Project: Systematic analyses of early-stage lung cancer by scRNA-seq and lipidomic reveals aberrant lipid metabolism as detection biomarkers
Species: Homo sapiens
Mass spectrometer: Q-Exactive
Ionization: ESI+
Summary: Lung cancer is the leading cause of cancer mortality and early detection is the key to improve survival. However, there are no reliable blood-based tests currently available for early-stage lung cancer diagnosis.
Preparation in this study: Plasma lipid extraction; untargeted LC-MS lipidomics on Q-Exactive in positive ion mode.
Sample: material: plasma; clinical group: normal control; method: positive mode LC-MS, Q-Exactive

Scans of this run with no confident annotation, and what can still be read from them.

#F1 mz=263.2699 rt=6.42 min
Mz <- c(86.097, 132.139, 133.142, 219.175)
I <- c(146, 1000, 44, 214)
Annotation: Ion formula probably C14H35N2O2+.
Annotated peaks: 86.097 = C5H12N+; 132.139 = C7H18NO+

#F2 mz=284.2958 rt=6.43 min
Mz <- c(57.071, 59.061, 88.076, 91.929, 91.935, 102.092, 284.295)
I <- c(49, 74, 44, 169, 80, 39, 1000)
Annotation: The ion is C18H38NO+. This scan alone may not settle the call.

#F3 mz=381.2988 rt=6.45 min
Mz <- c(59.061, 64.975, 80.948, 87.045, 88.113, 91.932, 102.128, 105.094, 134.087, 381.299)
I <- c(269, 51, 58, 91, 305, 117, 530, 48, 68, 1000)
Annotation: Ion formula probably C21H42NaO4+. This scan alone may not settle the call. Much of the strong signal is not assigned to this ion.

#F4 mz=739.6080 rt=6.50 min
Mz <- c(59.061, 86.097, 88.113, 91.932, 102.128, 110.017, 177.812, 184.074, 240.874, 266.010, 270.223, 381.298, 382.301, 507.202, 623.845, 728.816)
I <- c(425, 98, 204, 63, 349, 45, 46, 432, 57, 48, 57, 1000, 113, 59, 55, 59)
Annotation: By mass alone: 102.128 C6H16N+, 88.113 C5H14N+, 86.097 C5H12N+, 59.061 C2H7N2+.

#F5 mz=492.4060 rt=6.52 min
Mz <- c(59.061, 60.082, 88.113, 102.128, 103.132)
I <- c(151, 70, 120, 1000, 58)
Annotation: Ion formula probably C30H54NO4+.
Annotated peaks: 60.082 = C3H10N+; 88.113 = C5H14N+; 102.128 = C6H16N+

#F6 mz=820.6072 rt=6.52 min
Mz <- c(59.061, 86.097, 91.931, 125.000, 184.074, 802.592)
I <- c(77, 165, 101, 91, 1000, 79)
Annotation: By mass alone: 86.097 C5H12N+, 59.061 C2H7N2+.

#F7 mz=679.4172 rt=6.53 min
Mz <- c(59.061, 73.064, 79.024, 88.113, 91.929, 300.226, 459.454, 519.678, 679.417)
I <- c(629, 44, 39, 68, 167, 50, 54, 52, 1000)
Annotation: By mass alone: 88.113 C5H14N+, 59.061 C2H7N2+.

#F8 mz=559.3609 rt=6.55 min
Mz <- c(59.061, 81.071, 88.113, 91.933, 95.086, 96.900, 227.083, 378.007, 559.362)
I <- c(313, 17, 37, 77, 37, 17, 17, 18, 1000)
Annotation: By mass alone: 95.086 C7H11+, 88.113 C5H14N+, 81.071 C6H9+, 59.061 C2H7N2+.

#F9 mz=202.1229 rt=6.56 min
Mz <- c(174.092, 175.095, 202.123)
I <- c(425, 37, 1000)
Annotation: Tentatively 6-ethoxy-2,4-dimethylquinoline, CCOc1ccc2nc(C)cc(C)c2c1 (C13H15NO, [M+H]+).
Possible structures for C13H15NO [M+H]+ (probability): 6-ethoxy-2,4-dimethylquinoline, CCOc1ccc2nc(C)cc(C)c2c1, p=66%; something else, p=34%
Annotated peaks: 174.092 = C11H12NO+ (loss of C2H4); 202.123 = precursor

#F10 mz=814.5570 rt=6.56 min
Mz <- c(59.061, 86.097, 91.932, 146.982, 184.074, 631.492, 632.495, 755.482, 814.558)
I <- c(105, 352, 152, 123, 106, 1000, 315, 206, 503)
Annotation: Probably PC 34:1;O2, C42H82NO10P, as [M+Na]+.
Annotated peaks: 86.097 = C5H12N+; 146.982 = C2H5NaO4P+; 755.482 = C39H73NaO10P+ (loss of C3H9N); 814.558 = precursor

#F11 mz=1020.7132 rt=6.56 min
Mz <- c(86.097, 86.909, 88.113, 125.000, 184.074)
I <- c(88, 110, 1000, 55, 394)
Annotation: By mass alone: 88.113 C5H14N+, 86.097 C5H12N+.

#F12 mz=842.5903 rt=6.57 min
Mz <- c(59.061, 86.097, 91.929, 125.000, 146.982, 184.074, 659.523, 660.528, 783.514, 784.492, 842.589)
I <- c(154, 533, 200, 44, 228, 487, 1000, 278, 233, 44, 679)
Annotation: Ion formula probably C46H85NO10P+. The call may need more than this one scan.
Annotated peaks: 86.097 = C5H12N+; 125.000 = C2H6O4P+; 842.589 = precursor

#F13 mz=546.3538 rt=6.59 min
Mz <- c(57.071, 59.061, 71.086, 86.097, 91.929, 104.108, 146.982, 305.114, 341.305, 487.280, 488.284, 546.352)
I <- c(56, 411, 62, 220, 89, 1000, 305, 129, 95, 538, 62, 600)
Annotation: Probably LPC 18:0, C26H54NO7P, as [M+Na]+.
Annotated peaks: 57.071 = C4H9+; 71.086 = C5H11+; 86.097 = C5H12N+; 104.108 = C5H14NO+; 146.982 = C2H5NaO4P+; 305.114 = C11H23NaO6P+; 341.305 = C21H41O3+; 487.280 = C23H45NaO7P+ (loss of C3H9N); 546.352 = precursor

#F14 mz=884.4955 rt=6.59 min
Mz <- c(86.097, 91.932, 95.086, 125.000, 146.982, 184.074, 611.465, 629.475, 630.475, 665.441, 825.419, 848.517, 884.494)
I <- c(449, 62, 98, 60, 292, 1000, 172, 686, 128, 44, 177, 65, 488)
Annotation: By mass alone: 95.086 C7H11+, 86.097 C5H12N+.

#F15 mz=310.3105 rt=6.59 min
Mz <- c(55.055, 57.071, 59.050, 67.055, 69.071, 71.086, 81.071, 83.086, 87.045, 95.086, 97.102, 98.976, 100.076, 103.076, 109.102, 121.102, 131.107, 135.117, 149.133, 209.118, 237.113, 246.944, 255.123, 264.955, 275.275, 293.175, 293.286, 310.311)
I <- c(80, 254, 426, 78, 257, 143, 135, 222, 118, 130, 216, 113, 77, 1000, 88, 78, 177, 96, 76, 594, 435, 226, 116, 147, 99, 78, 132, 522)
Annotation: Ion formula probably C20H40NO+. Much of the strong signal is not assigned to this ion.

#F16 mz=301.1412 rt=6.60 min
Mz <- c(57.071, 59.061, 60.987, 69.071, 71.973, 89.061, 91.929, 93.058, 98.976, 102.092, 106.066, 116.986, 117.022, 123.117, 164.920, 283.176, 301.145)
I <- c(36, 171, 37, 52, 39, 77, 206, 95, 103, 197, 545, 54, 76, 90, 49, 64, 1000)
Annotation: By mass alone: 123.117 C9H15+, 106.066 C7H8N+, 89.061 C4H9O2+, 69.071 C5H9+, 59.061 C2H7N2+, 57.071 C4H9+.

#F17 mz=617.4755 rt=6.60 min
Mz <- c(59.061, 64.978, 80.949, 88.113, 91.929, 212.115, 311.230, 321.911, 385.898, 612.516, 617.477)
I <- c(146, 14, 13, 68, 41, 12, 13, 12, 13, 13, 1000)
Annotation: Ion formula probably C36H66NaO6+. This scan alone may not settle the call.

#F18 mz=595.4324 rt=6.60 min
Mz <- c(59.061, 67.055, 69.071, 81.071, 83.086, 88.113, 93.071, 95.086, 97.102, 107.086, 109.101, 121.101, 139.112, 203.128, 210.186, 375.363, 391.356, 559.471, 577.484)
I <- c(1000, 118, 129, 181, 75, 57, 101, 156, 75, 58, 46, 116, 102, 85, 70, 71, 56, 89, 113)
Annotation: Tentative formulas, best first: C33H59N2O7+, score 0.14. By mass alone: 121.101 C9H13+, 107.086 C8H11+, 97.102 C7H13+, 95.086 C7H11+, 93.071 C7H9+, 88.113 C5H14N+, 83.086 C6H11+, 81.071 C6H9+, 69.071 C5H9+, 67.055 C5H7+, 59.061 C2H7N2+.

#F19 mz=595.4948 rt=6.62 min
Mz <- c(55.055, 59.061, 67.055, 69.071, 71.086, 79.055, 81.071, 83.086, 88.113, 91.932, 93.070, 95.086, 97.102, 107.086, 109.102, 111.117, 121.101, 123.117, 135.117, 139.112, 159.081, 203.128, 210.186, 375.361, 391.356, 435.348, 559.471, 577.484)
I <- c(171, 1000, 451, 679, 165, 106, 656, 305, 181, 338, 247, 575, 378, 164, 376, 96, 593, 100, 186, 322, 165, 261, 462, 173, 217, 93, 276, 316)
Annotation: Ion formula probably C36H67O6+.
Annotated peaks: 55.055 = C4H7+; 67.055 = C5H7+; 69.071 = C5H9+; 71.086 = C5H11+; 79.055 = C6H7+; 81.071 = C6H9+; 83.086 = C6H11+; 93.070 = C7H9+; 95.086 = C7H11+; 97.102 = C7H13+; 107.086 = C8H11+; 109.102 = C8H13+; 111.117 = C8H15+; 121.101 = C9H13+; 123.117 = C9H15+; 135.117 = C10H15+; 139.112 = C9H15O+; 159.081 = C11H11O+; 203.128 = C10H19O4+; 391.356 = C26H47O2+; 435.348 = C27H47O4+; 559.471 = C36H63O4+ (loss of 2 H2O); 577.484 = C36H65O5+ (loss of H2O)
